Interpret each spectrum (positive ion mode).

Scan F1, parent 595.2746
126.022:999 301.108:643[C17H17O5+] 329.102:179 302.111:154 86.097:151[C5H12N+] 116.071:139[C5H10NO2+] 305.148:138[C14H22N2NaO4+] 595.272:134[C29H40N4NaO8+ precursor] 301.153:123[C15H22N2NaO3+] 238.069:121[C9H13NNaO5+] 261.121:115[C12H18N2NaO3+] 351.153:102[C15H24N2NaO6+] 70.066:97[C4H8N+] 208.064:92 398.204:84 480.278:84 148.037:84[C6H7NNaO2+] 337.253:81[C24H33O+] 121.101:81[C9H13+] 138.053:77[C5H9NNaO2+] 188.068:70[C9H11NNaO2+] 192.064:67[C8H11NNaO3+]
Which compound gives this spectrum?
Ion C29H40N4NaO8+, likely [M+Na]+ of C29H40N4O8; structure open. Retention 204 s.

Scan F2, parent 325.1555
144.081:999[C10H10N+] 261.149:120 145.084:101 123.044:64[C7H7O2+] 161.108:63[C10H13N2+] 325.155:41[C19H21N2O3+ precursor] 81.070:37
What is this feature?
Ion C19H21N2O3+, likely [M+H]+ of C19H20N2O3; structure open. Likely class: Indoles and derivatives. Retention 204 s.
Candidates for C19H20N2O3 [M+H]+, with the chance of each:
  O=C(CCc1ccc(O)c(O)c1)NCCc1c[nH]c2ccccc12 (in silico): 0.21
  not listed: 0.79

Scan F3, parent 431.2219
118.086:999[C5H12NO2+] 151.076:651[C9H11O2+] 126.022:313[C2H8NO3S+] 120.066:147[C4H10NO3+] 191.107:145[C12H15O2+] 81.070:124[C6H9+] 146.027:119[C5H8NO2S+] 102.055:113[C4H8NO2+] 109.101:95[C8H13+] 95.086:92[C7H11+] 119.090:92 293.212:87[C18H29O3+] 107.086:84[C8H11+] 289.180:78[C18H25O3+] 121.101:72[C9H13+] 271.170:69[C18H23O2+] 125.096:68[C8H13O+] 139.112:67[C9H15O+] 69.070:65[C5H9+] 145.101:64[C11H13+] 226.032:64[C13H8NOS+] 74.060:63[C3H8NO+]
Annotation?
Ion C20H35N2O6S+, likely [M+NH4]+ of C20H31NO6S; structure open. Likely class: Benzopyrans. Retention 204 s.
Candidates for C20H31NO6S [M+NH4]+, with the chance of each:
  Cc1c(O)cc2c(c1C)OC(C)(CCCC(C)C(=O)NCCS(=O)(=O)O)CC2 (in silico): 0.15
  not listed: 0.85

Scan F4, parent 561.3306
192.102:999[C11H14NO2+] 305.186:295[C17H25N2O3+] 116.071:235[C5H10NO2+] 333.181:187[C18H25N2O4+] 86.097:176[C5H12N+] 229.155:135[C11H21N2O3+] 193.105:97 120.081:91[C8H10N+] 306.190:43 70.066:39 132.081:35
What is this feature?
Best ion formula, uncertain: C29H45N4O7+. Retention 205 s.

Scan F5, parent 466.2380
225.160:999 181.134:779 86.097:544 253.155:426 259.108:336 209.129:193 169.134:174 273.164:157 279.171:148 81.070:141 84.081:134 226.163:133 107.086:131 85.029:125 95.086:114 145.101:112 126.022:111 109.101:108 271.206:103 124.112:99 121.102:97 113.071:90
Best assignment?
Formula candidates: C23H36N3O5S+, score 0.55. If right, neutral C23H35N3O5S, [M+H]+. Under C23H36N3O5S+: peaks explained: 279.171 C15H23N2O3+, 271.206 C19H27O+, 259.108 C14H15N2O3+, 253.155 C13H21N2O3+, 225.160 C12H21N2O2+, 209.129 C11H17N2O2+, 181.134 C10H17N2O+, 169.134 C9H17N2O+, 145.101 C11H13+, 126.022 C2H8NO3S+, 124.112 C8H14N+, 121.102 C9H13+, 113.071 C5H9N2O+, 109.101 C8H13+, 107.086 C8H11+, 95.086 C7H11+, 86.097 C5H12N+, 85.029 C4H5O2+, 84.081 C5H10N+, 81.070 C6H9+. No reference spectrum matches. Retention 206 s.

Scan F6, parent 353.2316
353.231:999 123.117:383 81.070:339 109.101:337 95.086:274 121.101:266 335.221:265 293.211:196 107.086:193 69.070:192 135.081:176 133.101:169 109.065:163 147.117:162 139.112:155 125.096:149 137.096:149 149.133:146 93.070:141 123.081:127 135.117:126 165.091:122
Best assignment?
Mass differences fit H2O to 335.221, C2H4O2 to 293.211. By mass alone: 149.133 C11H17+, 147.117 C11H15+, 139.112 C9H15O+, 137.096 C9H13O+, 135.117 C10H15+, 135.081 C9H11O+, 133.101 C10H13+, 125.096 C8H13O+, 123.117 C9H15+, 123.081 C8H11O+, 121.101 C9H13+, 109.101 C8H13+, 109.065 C7H9O+, 107.086 C8H11+, 95.086 C7H11+, 93.070 C7H9+, 81.070 C6H9+, 69.070 C5H9+. No confident formula. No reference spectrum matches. Retention 206 s.

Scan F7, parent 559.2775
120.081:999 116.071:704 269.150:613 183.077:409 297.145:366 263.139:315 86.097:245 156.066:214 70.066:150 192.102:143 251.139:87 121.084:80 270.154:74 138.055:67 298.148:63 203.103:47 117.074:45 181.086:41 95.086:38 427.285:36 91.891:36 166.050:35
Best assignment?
By mass alone: 156.066 C7H10NO3+, 138.055 C7H8NO2+, 120.081 C8H10N+, 116.071 C5H10NO2+, 86.097 C5H12N+, 70.066 C4H8N+. Formula candidates: C28H39N4O8+, score 0.17. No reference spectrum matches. Retention 207 s.

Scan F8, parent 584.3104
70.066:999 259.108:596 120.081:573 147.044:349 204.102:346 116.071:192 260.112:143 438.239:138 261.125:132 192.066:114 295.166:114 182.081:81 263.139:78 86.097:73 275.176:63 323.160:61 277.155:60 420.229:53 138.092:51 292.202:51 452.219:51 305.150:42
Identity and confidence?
By mass alone: 138.092 C8H12NO+, 120.081 C8H10N+, 116.071 C5H10NO2+, 86.097 C5H12N+, 70.066 C4H8N+. No confident formula. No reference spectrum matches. Retention 208 s.

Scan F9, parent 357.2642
166.087:999 109.101:881[C8H13+] 81.070:823[C6H9+] 95.086:790[C7H11+] 123.117:522[C9H15+] 107.086:465[C8H11+] 121.101:441[C9H13+] 109.065:422[C7H9O+] 303.232:385[C20H31O2+ (loss of 3 H2O)] 69.070:360[C5H9+] 135.117:355[C10H15+] 137.133:329[C10H17+] 93.070:328[C7H9+] 137.096:310[C9H13O+] 165.091:277[C10H13O2+] 119.086:267[C9H11+] 85.065:265[C5H9O+] 95.049:260[C6H7O+] 133.101:237[C10H13+] 159.117:233[C12H15+] 149.133:210[C11H17+] 139.112:210[C9H15O+]
Best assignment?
Ion C20H37O5+, likely [M+H]+ of C20H36O5; structure open. Retention 208 s.

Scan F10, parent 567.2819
261.124:999[C14H17N2O3+] 120.081:174[C8H10N+] 262.127:161 192.066:104[C10H10NO3+] 116.071:95[C5H10NO2+] 259.108:54[C14H15N2O3+] 260.112:49 70.066:40[C4H8N+] 86.097:38 164.071:35 165.066:31
Best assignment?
Best ion formula, uncertain: C30H39N4O7+. Retention 209 s.

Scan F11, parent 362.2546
107.086:999[C8H11+] 213.128:838 121.101:823[C9H13+] 291.196:684[C18H27O3+ (loss of H9NO3)] 185.133:664[C14H17+] 143.086:619[C11H11+] 273.185:554[C18H25O2+ (loss of H11NO4)] 309.207:457[C18H29O4+ (loss of 2 H2O + NH3)] 203.128:408[C10H19O4+] 139.112:399[C9H15O+] 81.070:396[C6H9+] 107.049:389[C7H7O+] 125.096:376[C8H13O+] 93.070:353[C7H9+] 86.097:306 157.102:281[C12H13+] 105.070:260[C8H9+] 211.133:257 95.086:252[C7H11+] 79.055:244[C6H7+] 185.118:225[C10H17O3+] 119.086:224[C9H11+]
Which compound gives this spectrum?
Best ion formula, uncertain: C18H36NO6+. Retention 210 s.

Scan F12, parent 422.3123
229.144:999[C12H21O4+] 269.175:503 109.101:388[C8H13+] 67.055:285[C5H7+] 81.070:285[C6H9+] 173.118:267[C9H17O3+] 93.070:210[C7H9+] 107.086:174[C8H11+] 159.117:170[C12H15+] 95.086:168[C7H11+] 277.217:162[C18H29O2+] 149.133:161[C11H17+] 155.107:151[C9H15O2+] 126.022:143 133.101:140[C10H13+] 135.117:136[C10H15+] 177.128:135[C12H17O+] 83.086:134[C6H11+] 125.096:122[C8H13O+] 351.253:122[C21H35O4+ (loss of H9NO3)] 230.147:115 121.101:112[C9H13+]
What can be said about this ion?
Probably MG 18:1;O3, C21H40O7, as [M+NH4]+. Retention 210 s.

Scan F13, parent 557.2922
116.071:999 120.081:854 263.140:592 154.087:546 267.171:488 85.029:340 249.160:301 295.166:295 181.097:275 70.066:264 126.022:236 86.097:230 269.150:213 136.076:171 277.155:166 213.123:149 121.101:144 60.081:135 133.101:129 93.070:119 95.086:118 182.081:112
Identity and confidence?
Formula candidates: C23H44F2N4O7P+, score 0.68; C23H45N2O13+, score 0.30. Under C23H44F2N4O7P+: assigned ions: 295.166 C15H23N2O4+, 277.155 C15H21N2O3+, 269.150 C13H21N2O4+, 267.171 C14H23N2O3+, 263.140 C14H19N2O3+, 213.123 C10H17N2O3+, 182.081 C9H12NO3+, 181.097 C9H13N2O2+, 154.087 C8H12NO2+, 133.101 C10H13+, 121.101 C9H13+, 120.081 C8H10N+, 116.071 C5H10NO2+, 95.086 C7H11+, 93.070 C7H9+, 86.097 C5H12N+, 85.029 C4H5O2+, 70.066 C4H8N+, 60.081 C3H10N+. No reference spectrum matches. Retention 211 s.

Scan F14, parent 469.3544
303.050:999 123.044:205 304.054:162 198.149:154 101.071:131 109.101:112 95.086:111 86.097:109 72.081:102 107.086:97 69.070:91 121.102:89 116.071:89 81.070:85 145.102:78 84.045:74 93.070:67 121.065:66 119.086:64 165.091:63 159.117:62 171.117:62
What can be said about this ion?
By mass alone: 171.117 C13H15+, 165.091 C10H13O2+, 159.117 C12H15+, 145.102 C11H13+, 123.044 C7H7O2+, 121.102 C9H13+, 121.065 C8H9O+, 119.086 C9H11+, 116.071 C5H10NO2+, 109.101 C8H13+, 107.086 C8H11+, 101.071 C4H9N2O+, 95.086 C7H11+, 93.070 C7H9+, 86.097 C5H12N+, 84.045 C4H6NO+, 81.070 C6H9+, 72.081 C4H10N+, 69.070 C5H9+. No confident formula. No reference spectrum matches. Retention 211 s.

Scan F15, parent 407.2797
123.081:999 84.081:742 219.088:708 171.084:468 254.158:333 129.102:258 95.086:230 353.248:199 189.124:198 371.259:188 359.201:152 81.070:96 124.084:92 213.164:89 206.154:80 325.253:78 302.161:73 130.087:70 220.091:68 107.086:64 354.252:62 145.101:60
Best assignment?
Mass differences fit 2 H2O to 371.259, 3 H2O to 353.248. By mass alone: 145.101 C11H13+, 130.087 C6H12NO2+, 129.102 C6H13N2O+, 123.081 C8H11O+, 107.086 C8H11+, 95.086 C7H11+, 84.081 C5H10N+, 81.070 C6H9+. No confident formula. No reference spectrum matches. Retention 212 s.

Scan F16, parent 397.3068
70.066:999[C4H8N+] 72.081:974[C4H10N+] 131.049:612[C9H7O+] 272.129:444 361.286:405[C22H37N2O2+ (loss of 2 H2O)] 379.296:355[C22H39N2O3+ (loss of H2O)] 397.307:325[C22H41N2O4+ precursor] 81.070:281[C6H9+] 95.086:251[C7H11+] 58.066:211[C3H8N+] 93.070:195[C7H9+] 69.070:174[C5H9+] 362.289:158 135.117:150[C10H15+] 67.055:149[C5H7+] 107.086:147[C8H11+] 121.101:138[C9H13+] 133.101:134[C10H13+] 202.123:121[C13H16NO+] 79.055:113[C6H7+] 147.117:105[C11H15+] 109.101:102[C8H13+]
Which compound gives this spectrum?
Ion C22H41N2O4+, likely [M+H]+ of C22H40N2O4; structure open. Retention 212 s.

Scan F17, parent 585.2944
116.071:999[C5H10NO2+] 295.166:892[C15H23N2O4+] 120.081:810[C8H10N+] 323.161:619[C16H23N2O5+] 182.081:475[C9H12NO3+] 263.140:234[C14H19N2O3+] 70.066:211[C4H8N+] 86.097:190[C5H12N+] 296.169:169 154.087:160[C8H12NO2+] 210.076:147[C10H12NO4+] 324.164:110 267.171:78[C14H23N2O3+] 184.097:70[C9H14NO3+] 121.084:60 233.165:53[C14H21N2O+] 442.235:49[C24H32N3O5+] 117.074:47 183.085:38 277.155:36 249.161:33 251.140:32
Identity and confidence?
Ion C30H41N4O8+, likely [M+H]+ of C30H40N4O8; structure open. Retention 213 s.

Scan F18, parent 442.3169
371.259:999[C24H35O3+ (loss of H9NO3)] 243.211:390[C18H27+] 389.269:361[C24H37O4+ (loss of 2 H2O + NH3)] 255.211:351 372.262:278 353.248:241[C24H33O2+ (loss of H11NO4)] 135.117:133[C10H15+] 253.195:127 159.117:114[C12H15+] 81.070:112[C6H9+] 161.133:108[C12H17+] 390.273:104 121.101:100[C9H13+] 213.164:94[C16H21+] 147.117:93[C11H15+] 145.101:93[C11H13+] 95.086:87[C7H11+] 244.214:82 107.086:82[C8H11+] 256.214:77 59.050:70[C3H7O+] 354.252:70
Best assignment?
Tentatively alpha-Phocaecholic acid, CC(CC(O)C(=O)O)C1CCC2C3C(O)CC4CC(O)CCC4(C)C3CC(O)C12C or a related isomer (C24H40O6, [M+NH4]+). Likely class: Steroids and steroid derivatives. Retention 213 s.
Candidates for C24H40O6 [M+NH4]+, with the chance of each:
  alpha-Phocaecholic acid, CC(CC(O)C(=O)O)C1CCC2C3C(O)CC4CC(O)CCC4(C)C3CC(O)C12C: 0.29
  CC(CC(O)C(=O)O)C1CC(O)C2C3C(O)CC4CC(O)CCC4(C)C3CCC12C: 0.11
  1b,3a,7b-Trihydroxy-5b-cholanoic acid, CC12CCC3C(C(O)CC4CC(O)CC(O)C43C)C1CCC2C(O)CCCC(=O)O: 0.08
  CC(CCC(=O)O)C1CCC2C3C(O)CC4CC(O)CCC4(CO)C3CC(O)C12C: 0.04
  CC(CCC(=O)O)C1(O)CCC2C3C(O)CC4CC(O)CCC4(C)C3CC(O)C21C: 0.03
  not listed: 0.45

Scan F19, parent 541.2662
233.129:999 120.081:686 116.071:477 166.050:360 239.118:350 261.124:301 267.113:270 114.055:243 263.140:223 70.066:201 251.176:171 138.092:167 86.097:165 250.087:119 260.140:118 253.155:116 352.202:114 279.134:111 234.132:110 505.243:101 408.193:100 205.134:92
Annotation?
By mass alone: 138.092 C8H12NO+, 120.081 C8H10N+, 116.071 C5H10NO2+, 114.055 C5H8NO2+, 86.097 C5H12N+, 70.066 C4H8N+. Formula candidates: C28H37N4O7+, score 0.33. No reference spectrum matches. Retention 214 s.

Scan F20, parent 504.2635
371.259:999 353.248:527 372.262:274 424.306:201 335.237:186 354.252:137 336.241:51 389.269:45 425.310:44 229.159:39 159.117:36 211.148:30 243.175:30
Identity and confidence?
Best ion formula, uncertain: C24H42NO8S+. Retention 214 s.

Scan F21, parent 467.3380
81.070:999[C6H9+] 287.201:955 413.306:758[C27H41O3+ (loss of 3 H2O)] 95.086:676[C7H11+] 145.101:637[C11H13+] 255.211:630[C19H27+] 395.295:623[C27H39O2+ (loss of H8O4)] 109.101:622[C8H13+] 121.101:526[C9H13+] 431.316:523[C27H43O4+ (loss of 2 H2O)] 107.086:515[C8H11+] 253.196:509[C19H25+] 93.070:501[C7H9+] 133.101:475[C10H13+] 251.180:455[C19H23+] 159.117:442[C12H15+] 139.112:427[C9H15O+] 119.086:424[C9H11+] 113.060:391[C6H9O2+] 147.117:381[C11H15+] 269.190:371 271.206:366
Best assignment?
Best ion formula, uncertain: C27H47O6+. Retention 215 s.

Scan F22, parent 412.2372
340.236:999 322.225:793 277.217:748 358.246:519 173.118:510[C9H17O3+] 155.107:507[C9H15O2+] 359.189:495[C18H31O5S+ (loss of 2 H2O + NH3)] 109.101:470[C8H13+] 295.227:454 81.070:377[C6H9+] 258.157:377 67.055:351[C5H7+] 95.086:290[C7H11+] 93.070:277[C7H9+] 121.101:263[C9H13+] 341.239:262 195.138:256[C12H19O2+] 70.066:228[C4H8N+] 376.257:210 119.086:205[C9H11+] 323.228:204 377.200:198[C18H33O6S+ (loss of H2O + NH3)]
Annotation?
Best ion formula, uncertain: C18H38NO7S+. This ion alone may not settle the call. Retention 215 s.

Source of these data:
Source: Mus musculus
Mass spectrometer: Q Exactive
Method: C18 positive mode DDA Q Exactive
Material: feces
Title: Maternal Infant Mouse Antibiotics
